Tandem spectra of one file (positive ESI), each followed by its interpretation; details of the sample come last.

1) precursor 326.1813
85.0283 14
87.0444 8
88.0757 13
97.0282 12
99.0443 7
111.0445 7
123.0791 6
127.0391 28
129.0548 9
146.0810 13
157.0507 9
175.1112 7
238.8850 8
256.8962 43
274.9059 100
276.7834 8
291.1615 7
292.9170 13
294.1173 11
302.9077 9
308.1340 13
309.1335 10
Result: Tentative composition C13H28NO8+. The call may need more than this one scan. Observed at 43 s.

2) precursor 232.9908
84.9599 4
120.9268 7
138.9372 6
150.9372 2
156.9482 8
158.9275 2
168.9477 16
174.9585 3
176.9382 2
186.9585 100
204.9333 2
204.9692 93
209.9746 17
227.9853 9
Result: Likely inorganic or metal-containing ion. Observed at 44 s.

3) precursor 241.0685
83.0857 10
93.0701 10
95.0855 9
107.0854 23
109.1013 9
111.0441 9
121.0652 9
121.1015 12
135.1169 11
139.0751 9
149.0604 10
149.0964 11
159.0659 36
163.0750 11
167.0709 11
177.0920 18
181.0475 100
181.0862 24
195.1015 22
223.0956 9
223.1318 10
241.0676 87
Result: [M+Na]+ of C9H14O6; probably triacetin, CC(=O)OCC(COC(C)=O)OC(C)=O or a near isomer. Observed at 46 s.
Ranked candidates for C9H14O6 [M+Na]+: triacetin, CC(=O)OCC(COC(C)=O)OC(C)=O, p=34% | none of these, p=66%
Assigned peaks: 83.0857 = C6H11+ | 93.0701 = C7H9+ | 95.0855 = C7H11+ | 111.0441 = C6H7O2+ | 121.0652 = C8H9O+ | 139.0751 = C8H11O2+ | 149.0604 = C9H9O2+ | 159.0659 = C7H11O4+ | 167.0709 = C9H11O3+ | 181.0475 = C7H10NaO4+ | 241.0676 = precursor

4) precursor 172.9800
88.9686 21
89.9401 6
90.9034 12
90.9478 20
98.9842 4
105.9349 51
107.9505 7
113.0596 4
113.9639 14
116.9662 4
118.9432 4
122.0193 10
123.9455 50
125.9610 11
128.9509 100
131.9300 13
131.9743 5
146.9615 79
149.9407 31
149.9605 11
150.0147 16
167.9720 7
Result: Likely inorganic or metal-containing ion. Observed at 48 s.

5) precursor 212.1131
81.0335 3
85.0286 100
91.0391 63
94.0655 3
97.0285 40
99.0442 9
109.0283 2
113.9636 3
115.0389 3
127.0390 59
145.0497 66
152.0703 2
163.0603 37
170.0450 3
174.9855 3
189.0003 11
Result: [M+NH4]+ of C7H14O6; a weak lead is Methyl beta-galactoside, COC1OC(CO)C(O)C(O)C1O or something close to it. Likely class: Organooxygen compounds. Observed at 48 s.
Ranked candidates for C7H14O6 [M+NH4]+: Methyl beta-galactoside, COC1OC(CO)C(O)C(O)C1O, p=51% | 1-(5-hydroxy-4-methoxy-1,3-dioxan-2-yl)ethane-1,2-diol, COC1OC(C(O)CO)OCC1O, p=11% | none of these, p=38%
Assigned peaks: 85.0286 = C4H5O2+ | 91.0391 = C3H7O3+ | 97.0285 = C5H5O2+ | 99.0442 = C5H7O2+ | 127.0390 = C6H7O3+ | 145.0497 = C6H9O4+ | 163.0603 = C6H11O5+

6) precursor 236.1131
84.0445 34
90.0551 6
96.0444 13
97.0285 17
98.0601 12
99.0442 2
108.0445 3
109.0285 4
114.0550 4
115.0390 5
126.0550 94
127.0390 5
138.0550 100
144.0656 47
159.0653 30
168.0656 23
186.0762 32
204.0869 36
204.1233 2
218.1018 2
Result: [M+H]+ of C9H17NO6; probably Methyl 2-acetamido-2-deoxy-glucopyranoside, COC1OC(CO)C(O)C(O)C1NC(C)=O or a near isomer. Likely class: Organooxygen compounds. Observed at 51 s.
Assigned peaks: 84.0445 = C4H6NO+ | 90.0551 = C3H8NO2+ | 96.0444 = C5H6NO+ | 97.0285 = C5H5O2+ | 98.0601 = C5H8NO+ | 115.0390 = C5H7O3+ | 126.0550 = C6H8NO2+ | 127.0390 = C6H7O3+ | 138.0550 = C7H8NO2+ | 144.0656 = C6H10NO3+ | 159.0653 = C7H11O4+ | 168.0656 = C8H10NO3+ | 186.0762 = C8H12NO4+ | 204.0869 = C8H14NO5+

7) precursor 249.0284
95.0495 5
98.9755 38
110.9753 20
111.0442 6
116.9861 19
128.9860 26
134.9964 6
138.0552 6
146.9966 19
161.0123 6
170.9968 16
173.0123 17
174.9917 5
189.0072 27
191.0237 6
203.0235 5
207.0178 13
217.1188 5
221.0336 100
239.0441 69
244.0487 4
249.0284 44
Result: Probably not a sample metabolite as such: calcium adduct ion, CaC7H13O7+. Observed at 53 s.

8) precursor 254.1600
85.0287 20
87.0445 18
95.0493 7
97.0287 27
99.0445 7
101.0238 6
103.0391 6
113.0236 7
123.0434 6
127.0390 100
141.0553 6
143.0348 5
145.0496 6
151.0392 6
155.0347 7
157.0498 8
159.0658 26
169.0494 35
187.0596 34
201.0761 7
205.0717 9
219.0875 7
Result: Tentative composition C10H24NO6+. The call may need more than this one scan. Observed at 53 s.
Ranked candidates for C10H20O6 [M+NH4]+: 2-[2-(2-methoxyethoxy)ethoxy]ethyl 2-methoxyacetate, COCCOCCOCCOC(=O)COC, p=10% | methyl 2-[2-[2-(2-methoxyethoxy)ethoxy]ethoxy]acetate, COCCOCCOCCOCC(=O)OC, p=8% | COCCOCCOCCOC(=O)C(C)O (in silico), p=8% | none of these, p=74%
Assigned peaks: 85.0287 = C4H5O2+ | 87.0445 = C4H7O2+ | 95.0493 = C6H7O+ | 97.0287 = C5H5O2+ | 99.0445 = C5H7O2+ | 101.0238 = C4H5O3+ | 103.0391 = C4H7O3+ | 113.0236 = C5H5O3+ | 123.0434 = C7H7O2+ | 127.0390 = C6H7O3+ | 141.0553 = C7H9O3+ | 159.0658 = C7H11O4+

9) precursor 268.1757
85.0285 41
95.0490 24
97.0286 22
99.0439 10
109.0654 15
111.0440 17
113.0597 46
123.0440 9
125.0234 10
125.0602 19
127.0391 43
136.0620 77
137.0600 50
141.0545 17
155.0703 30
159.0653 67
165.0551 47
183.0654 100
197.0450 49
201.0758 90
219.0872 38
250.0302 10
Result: Tentative composition C11H26NO6+. The call may need more than this one scan. Some main peaks are unassigned, so the spectrum may be mixed. Observed at 55 s.

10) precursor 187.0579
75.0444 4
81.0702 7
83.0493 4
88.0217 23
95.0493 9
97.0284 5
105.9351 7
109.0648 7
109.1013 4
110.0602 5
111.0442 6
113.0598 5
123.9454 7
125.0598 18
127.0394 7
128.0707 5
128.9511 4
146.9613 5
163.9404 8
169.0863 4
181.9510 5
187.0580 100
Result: Likely formula C6H12O5 ([M+Na]+, ion C6H12NaO5+). Observed at 56 s.

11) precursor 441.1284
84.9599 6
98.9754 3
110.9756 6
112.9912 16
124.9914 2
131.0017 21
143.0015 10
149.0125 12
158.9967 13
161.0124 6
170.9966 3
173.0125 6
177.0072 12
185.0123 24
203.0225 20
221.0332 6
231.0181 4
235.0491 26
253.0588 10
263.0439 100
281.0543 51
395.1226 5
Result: Likely metal adduct ion. Observed at 58 s.

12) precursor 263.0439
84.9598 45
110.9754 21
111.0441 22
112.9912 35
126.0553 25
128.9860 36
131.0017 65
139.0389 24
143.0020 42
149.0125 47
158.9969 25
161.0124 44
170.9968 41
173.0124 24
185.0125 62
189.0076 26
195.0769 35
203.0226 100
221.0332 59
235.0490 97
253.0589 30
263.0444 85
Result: Likely metal adduct ion. Observed at 61 s.

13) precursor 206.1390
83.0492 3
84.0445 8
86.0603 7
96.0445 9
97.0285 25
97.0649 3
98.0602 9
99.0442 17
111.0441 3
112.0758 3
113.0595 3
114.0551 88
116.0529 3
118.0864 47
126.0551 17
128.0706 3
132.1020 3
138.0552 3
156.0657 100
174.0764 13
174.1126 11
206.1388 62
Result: The ion is C9H20NO4+. Some main peaks are unassigned, so the spectrum may be mixed. Observed at 62 s.

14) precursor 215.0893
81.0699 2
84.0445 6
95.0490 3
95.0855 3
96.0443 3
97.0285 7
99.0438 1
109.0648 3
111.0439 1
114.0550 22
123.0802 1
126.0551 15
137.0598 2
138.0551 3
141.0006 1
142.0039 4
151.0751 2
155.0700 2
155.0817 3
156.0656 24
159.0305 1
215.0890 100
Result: Tentative composition C8H16NaO5+. This scan alone may not settle the call. Observed at 63 s.

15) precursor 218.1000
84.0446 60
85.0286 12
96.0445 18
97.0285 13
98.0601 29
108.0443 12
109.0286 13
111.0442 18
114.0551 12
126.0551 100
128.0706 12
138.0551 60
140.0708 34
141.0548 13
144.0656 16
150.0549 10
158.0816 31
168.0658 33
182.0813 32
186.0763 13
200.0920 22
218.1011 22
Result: Likely formula C9H15NO5 ([M+H]+, ion C9H16NO5+). Observed at 64 s.
Assigned peaks: 84.0446 = C4H6NO+ | 85.0286 = C4H5O2+ | 96.0445 = C5H6NO+ | 97.0285 = C5H5O2+ | 98.0601 = C5H8NO+ | 108.0443 = C6H6NO+ | 109.0286 = C6H5O2+ | 111.0442 = C6H7O2+ | 114.0551 = C5H8NO2+ | 126.0551 = C6H8NO2+ | 128.0706 = C6H10NO2+ | 138.0551 = C7H8NO2+ | 140.0708 = C7H10NO2+ | 141.0548 = C7H9O3+ | 144.0656 = C6H10NO3+ | 150.0549 = C8H8NO2+ | 158.0816 = C7H12NO3+ | 168.0658 = C8H10NO3+ | 182.0813 = C9H12NO3+ | 186.0763 = C8H12NO4+ | 200.0920 = C9H14NO4+ | 218.1011 = precursor

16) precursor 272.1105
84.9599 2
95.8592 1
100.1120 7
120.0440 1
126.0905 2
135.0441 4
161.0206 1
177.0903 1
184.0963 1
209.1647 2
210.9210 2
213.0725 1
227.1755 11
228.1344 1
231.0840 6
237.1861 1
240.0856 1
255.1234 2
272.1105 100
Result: The ion is C10H19NNaO6+. This ion alone may not settle the call. Observed at 69 s.

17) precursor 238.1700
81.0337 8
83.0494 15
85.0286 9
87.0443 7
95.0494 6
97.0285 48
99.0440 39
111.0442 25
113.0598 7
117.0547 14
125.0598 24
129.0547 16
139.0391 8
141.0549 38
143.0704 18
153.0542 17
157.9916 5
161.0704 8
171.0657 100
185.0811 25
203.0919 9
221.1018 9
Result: Unassigned. Observed at 71 s.

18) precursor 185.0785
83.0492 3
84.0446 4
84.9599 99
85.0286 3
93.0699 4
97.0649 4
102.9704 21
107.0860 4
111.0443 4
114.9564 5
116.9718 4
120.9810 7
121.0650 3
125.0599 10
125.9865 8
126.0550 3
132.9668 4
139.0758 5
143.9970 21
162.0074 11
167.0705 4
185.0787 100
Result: Tentative composition C7H14NaO4+. The call may need more than this one scan. Some main peaks are unassigned, so the spectrum may be mixed. Observed at 74 s.

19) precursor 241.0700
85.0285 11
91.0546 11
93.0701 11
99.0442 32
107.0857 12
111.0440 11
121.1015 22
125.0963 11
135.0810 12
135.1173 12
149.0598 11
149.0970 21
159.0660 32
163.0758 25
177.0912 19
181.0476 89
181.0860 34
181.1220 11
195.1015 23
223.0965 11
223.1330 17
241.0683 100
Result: Small ions: 135.0810 C9H11O+, 111.0440 C6H7O2+, 107.0857 C8H11+, 99.0442 C5H7O2+, 93.0701 C7H9+, 91.0546 C7H7+, 85.0285 C4H5O2+. Observed at 78 s.

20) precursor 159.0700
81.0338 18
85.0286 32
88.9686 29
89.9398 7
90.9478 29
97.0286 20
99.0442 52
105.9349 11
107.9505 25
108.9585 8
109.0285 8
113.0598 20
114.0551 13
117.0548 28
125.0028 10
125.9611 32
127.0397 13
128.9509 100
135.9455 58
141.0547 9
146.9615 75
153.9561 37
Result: Likely inorganic or metal-containing ion. This scan alone may not settle the call. Observed at 80 s.

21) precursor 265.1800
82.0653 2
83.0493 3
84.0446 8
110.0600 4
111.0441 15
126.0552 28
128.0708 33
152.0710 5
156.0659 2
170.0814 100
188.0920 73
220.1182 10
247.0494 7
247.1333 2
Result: Small ions: 111.0441 C6H7O2+. Observed at 81 s.

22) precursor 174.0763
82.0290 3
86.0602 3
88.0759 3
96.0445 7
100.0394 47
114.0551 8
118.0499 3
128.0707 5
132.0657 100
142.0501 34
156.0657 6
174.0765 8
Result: Likely formula C7H11NO4 ([M+H]+, ion C7H12NO4+). Observed at 82 s.
Assigned peaks: 96.0445 = C5H6NO+ | 100.0394 = C4H6NO2+ | 114.0551 = C5H8NO2+ | 128.0707 = C6H10NO2+ | 132.0657 = C5H10NO3+ | 142.0501 = C6H8NO3+ | 156.0657 = C7H10NO3+ | 174.0765 = precursor

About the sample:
Source given for the study: environmental samples
MS platform: Q Exactive
Study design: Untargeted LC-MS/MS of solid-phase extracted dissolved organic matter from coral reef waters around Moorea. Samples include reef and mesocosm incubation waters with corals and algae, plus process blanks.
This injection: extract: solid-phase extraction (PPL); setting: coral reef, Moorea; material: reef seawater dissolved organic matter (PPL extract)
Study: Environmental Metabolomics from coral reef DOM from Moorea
